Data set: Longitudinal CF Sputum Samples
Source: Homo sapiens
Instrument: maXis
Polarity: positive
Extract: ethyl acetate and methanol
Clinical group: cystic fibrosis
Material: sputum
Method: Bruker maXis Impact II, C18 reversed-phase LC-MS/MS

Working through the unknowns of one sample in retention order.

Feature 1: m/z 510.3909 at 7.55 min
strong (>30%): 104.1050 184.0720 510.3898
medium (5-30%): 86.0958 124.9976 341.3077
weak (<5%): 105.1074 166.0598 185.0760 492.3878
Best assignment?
The ion is C26H57NO6P+. This scan alone may not settle the call.

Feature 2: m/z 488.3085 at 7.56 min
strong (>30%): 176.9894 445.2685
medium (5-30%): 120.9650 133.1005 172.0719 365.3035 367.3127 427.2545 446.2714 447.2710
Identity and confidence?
The ion is C23H48NNaO6P+. This scan alone may not settle the call.

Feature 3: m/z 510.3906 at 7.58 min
strong (>30%): 104.1052 [C5H14NO+] 184.0715 510.3904 [precursor]
medium (5-30%): 86.0936 124.9973 185.0758 341.3044 508.3774
weak (<5%): 105.1104 449.2357
What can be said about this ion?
Ion C26H57NO6P+, likely [M+H]+ of C26H56NO6P; structure open. Likely class: Glycerophospholipids. This scan alone may not settle the call.

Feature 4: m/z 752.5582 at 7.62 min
strong (>30%): 184.0721 361.2711 [C23H37O3+] 363.2889 [C26H37N+•]
medium (5-30%): 135.1151 [C10H15+] 203.1758 339.2933 362.2788 387.2867 [C25H39O3+] 390.2769 [C27H36NO+] 392.2948
Best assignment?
Ion formula probably C41H80NNaO7P+. Likely class: Glycerophospholipids. Another ion of the same compound would help confirm this.

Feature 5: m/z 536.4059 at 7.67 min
strong (>30%): 104.1049 184.0721 536.4070 [precursor]
medium (5-30%): 86.0952 [C5H12N+] 105.1077 124.9983 [C2H6O4P+] 185.0717
weak (<5%): 97.1023 149.1287 393.3294
What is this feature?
Ion C28H59NO6P+, likely [M+H]+ of C28H58NO6P; structure open. Likely class: Glycerophospholipids. This scan alone may not settle the call.

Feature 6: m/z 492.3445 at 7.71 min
strong (>30%): 320.3299 [C22H42N+]
medium (5-30%): 321.3341 338.3409 339.3442
weak (<5%): 98.9824 155.0090 [C3H8O5P+] 322.3400 418.3085 474.3322 492.3459 [precursor]
What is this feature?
Likely the lipid LPE O-20:2 (C25H50NO6P, [M+H]+).

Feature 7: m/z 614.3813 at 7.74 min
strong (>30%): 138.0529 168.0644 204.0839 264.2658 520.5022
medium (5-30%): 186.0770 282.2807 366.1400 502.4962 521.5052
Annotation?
Small ions: 168.0644 C8H10NO3+.

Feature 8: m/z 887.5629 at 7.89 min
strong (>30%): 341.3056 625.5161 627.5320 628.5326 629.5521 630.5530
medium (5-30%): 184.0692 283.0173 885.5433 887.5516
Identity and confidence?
Ion formula probably C47H84O13P+. This scan alone may not settle the call.

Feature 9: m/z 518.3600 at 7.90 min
strong (>30%): 346.3452 [C24H44N+] 364.3569
medium (5-30%): 95.0843 [C7H11+] 155.0077 184.0747 234.2217 347.3512 365.3711 444.3204 [C24H47NO4P+] 445.3333
Identity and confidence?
A weak lead: LPE O-22:3, C27H52NO6P, [M+H]+. This scan alone may not settle the call.

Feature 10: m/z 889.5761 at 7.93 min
strong (>30%): 283.0208 627.5301 [C41H71O4+] 629.5467 [C41H73O4+]
medium (5-30%): 93.0679 184.0724 341.3051 625.5182 628.5364 630.5469 631.5706
What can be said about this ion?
Likely the lipid PI 38:3 (C47H85O13P, [M+H]+).

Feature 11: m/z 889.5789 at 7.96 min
strong (>30%): 627.5334 629.5435 [C41H73O4+]
medium (5-30%): 184.0734 283.0190 [C8H12O9P+] 341.3021 [C21H41O3+] 626.5189 628.5365 630.5490 631.5637 [C41H75O4+] 887.5647
Annotation?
Ion C47H86O13P+, likely [M+H]+ of C47H85O13P; structure open. Likely class: Glycerophospholipids.

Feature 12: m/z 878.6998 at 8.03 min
strong (>30%): 184.0722
medium (5-30%): 599.5000 [C39H67O4+] 604.5405 [C35H75NO4P+] 876.7039 878.6935 [precursor]
weak (<5%): 184.1226 601.5179 602.5317 603.5234 605.5507
What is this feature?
Ion C52H97NO7P+, likely [M+H]+ of C52H96NO7P; structure open.

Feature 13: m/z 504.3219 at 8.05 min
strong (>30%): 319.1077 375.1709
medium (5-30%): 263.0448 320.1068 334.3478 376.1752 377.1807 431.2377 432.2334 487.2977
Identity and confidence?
Ion formula probably C29H47NO4P+.

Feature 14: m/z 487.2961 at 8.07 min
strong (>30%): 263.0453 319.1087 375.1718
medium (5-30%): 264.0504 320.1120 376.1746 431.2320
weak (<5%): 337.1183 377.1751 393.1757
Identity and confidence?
Ion formula probably C29H44O4P+. This scan alone may not settle the call.

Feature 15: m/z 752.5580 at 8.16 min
strong (>30%): 184.0726 361.2727
medium (5-30%): 185.0775 203.1788 307.2997 362.2778 363.2878 [C23H39O3+] 392.2932 [C27H38NO+] 611.5378 613.5565
What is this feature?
Ion formula probably C41H80NNaO7P+. Likely class: Glycerophospholipids. Another ion of the same compound would help confirm this.

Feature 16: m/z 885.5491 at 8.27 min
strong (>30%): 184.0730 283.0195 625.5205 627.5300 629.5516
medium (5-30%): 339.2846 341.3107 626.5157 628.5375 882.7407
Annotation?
No annotation.

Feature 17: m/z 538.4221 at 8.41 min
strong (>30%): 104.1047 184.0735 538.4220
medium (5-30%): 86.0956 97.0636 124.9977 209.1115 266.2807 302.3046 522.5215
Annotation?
The ion is C28H61NO6P+.

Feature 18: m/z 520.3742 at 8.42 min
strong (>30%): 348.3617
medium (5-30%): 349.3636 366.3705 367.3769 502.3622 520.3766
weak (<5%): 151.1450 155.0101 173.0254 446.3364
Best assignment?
Ion formula probably C27H55NO6P+. This scan alone may not settle the call.

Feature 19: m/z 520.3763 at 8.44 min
strong (>30%): 348.3614 [C24H46N+]
medium (5-30%): 155.0087 [C3H8O5P+] 349.3659 366.3717 [C24H48NO+] 367.3762 446.3383 502.3681 520.3764 [precursor]
weak (<5%): 98.9828 350.3708
What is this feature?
Likely the lipid LPE O-22:2 (C27H54NO6P, [M+H]+).

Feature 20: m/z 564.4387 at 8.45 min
strong (>30%): 104.1054 [C5H14NO+] 184.0720 564.4360 [precursor]
medium (5-30%): 124.9988 [C2H6O4P+] 185.0736 562.4180
weak (<5%): 86.0935 105.1082 181.0263 240.0986
Which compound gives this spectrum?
A weak lead: LPC O-22:1, C30H62NO6P, [M+H]+.

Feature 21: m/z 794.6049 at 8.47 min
strong (>30%): 184.0720
medium (5-30%): 185.0746 605.5498 [C42H71NO+•] 606.5533 794.6030 [precursor]
weak (<5%): 607.5566 735.5274 792.5850
What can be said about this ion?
A weak lead: PC O-38:5, C46H84NO7P, [M+H]+. This scan alone may not settle the call.

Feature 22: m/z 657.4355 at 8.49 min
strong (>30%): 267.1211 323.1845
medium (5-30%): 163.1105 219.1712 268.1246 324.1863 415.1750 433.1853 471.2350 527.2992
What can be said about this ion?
Ion formula probably C39H61O8+. This scan alone may not settle the call.

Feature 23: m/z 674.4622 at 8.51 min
strong (>30%): 267.1226 [C17H17NO2+•] 323.1844 [C21H25NO2+•] 415.1777 433.1862 527.3015
medium (5-30%): 184.0719 268.1231 324.1892 471.2380 489.2466 [C27H37O8+]
Best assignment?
Ion formula probably C39H64NO8+.

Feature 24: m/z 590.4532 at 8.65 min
strong (>30%): 104.1053 [C5H14NO+] 184.0716 590.4517 [precursor]
medium (5-30%): 124.9990 [C2H6O4P+] 181.0269 185.0760 240.0996 588.4437
weak (<5%): 86.0941 105.1073
Identity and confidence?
A weak lead: LPC O-24:2, C32H64NO6P, [M+H]+. This scan alone may not settle the call.

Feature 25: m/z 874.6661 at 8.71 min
strong (>30%): 184.0717
medium (5-30%): 146.9809 815.6046 872.6505
weak (<5%): 185.0766 599.4978 [C39H67O4+] 760.5891 813.5723 817.6090 819.6236
Identity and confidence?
A weak lead: PC O-44:7, C52H92NO7P, [M+H]+. This scan alone may not settle the call.

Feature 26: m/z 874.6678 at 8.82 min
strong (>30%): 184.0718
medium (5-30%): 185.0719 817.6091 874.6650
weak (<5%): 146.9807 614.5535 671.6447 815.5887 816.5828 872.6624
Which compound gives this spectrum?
Ion C52H93NO7P+, likely [M+H]+ of C52H92NO7P; structure open. This scan alone may not settle the call.

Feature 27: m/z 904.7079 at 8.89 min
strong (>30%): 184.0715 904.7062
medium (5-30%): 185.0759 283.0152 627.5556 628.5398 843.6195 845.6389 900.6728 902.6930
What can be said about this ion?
A weak lead: PC O-46:7, C54H96NO7P, [M+H]+. What was isolated is the M+2 isotope of that ion.

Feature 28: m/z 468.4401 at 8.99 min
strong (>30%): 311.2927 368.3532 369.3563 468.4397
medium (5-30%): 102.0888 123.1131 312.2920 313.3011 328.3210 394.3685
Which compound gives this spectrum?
The ion is C29H58NO3+. This scan alone may not settle the call.

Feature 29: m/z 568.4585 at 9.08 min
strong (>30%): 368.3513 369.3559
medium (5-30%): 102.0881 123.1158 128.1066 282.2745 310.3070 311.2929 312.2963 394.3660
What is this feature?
Ion C33H62NO6+, likely [M+H]+ of C33H61NO6; structure open.

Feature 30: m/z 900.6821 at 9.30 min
strong (>30%): 184.0717
medium (5-30%): 146.9777 185.0744 495.2664 725.5507 841.6041 [C51H86O7P+]
weak (<5%): 229.9761 524.2986 747.6175 842.6025
What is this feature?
A weak lead: PC O-46:8, C54H94NO7P, [M+H]+. This scan alone may not settle the call.

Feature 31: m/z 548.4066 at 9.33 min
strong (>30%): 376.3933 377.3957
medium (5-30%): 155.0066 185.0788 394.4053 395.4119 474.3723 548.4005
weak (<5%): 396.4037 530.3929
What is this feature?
Ion formula probably C29H59NO6P+. This scan alone may not settle the call.

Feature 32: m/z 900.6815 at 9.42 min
strong (>30%): 184.0707
medium (5-30%): 146.9841 185.0755 841.6151 842.6010 [C50H85NO7P+] 897.4723 897.6416 898.6499 898.7048 900.6689 [precursor]
What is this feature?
Ion formula probably C54H95NO7P+. This scan alone may not settle the call.

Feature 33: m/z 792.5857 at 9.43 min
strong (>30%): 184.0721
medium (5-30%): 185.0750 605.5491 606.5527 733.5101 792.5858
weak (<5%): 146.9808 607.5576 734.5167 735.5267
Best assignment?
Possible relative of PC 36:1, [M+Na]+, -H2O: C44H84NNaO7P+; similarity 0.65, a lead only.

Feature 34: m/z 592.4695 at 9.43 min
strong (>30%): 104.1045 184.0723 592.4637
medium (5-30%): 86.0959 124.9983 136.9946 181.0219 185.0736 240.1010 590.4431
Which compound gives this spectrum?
The ion is C32H67NO6P+. This scan alone may not settle the call.
